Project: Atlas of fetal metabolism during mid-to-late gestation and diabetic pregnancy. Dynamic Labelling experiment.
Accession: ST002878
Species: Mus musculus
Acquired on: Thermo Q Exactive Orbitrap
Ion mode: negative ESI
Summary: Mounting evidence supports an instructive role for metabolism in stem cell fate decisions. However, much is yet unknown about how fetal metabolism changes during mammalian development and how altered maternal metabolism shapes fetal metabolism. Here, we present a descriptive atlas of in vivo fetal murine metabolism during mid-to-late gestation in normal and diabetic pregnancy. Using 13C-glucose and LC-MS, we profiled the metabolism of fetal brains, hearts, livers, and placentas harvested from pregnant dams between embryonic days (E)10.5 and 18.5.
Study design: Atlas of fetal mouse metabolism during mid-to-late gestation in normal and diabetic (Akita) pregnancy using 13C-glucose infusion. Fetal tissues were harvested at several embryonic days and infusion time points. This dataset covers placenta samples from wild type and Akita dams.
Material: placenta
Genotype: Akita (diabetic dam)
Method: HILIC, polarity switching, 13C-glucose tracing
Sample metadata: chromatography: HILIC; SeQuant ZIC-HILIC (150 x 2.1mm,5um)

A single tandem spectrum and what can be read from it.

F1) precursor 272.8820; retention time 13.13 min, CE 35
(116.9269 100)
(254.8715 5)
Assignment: Reads as inorganic or metal-containing ion. This scan alone may not settle the call.
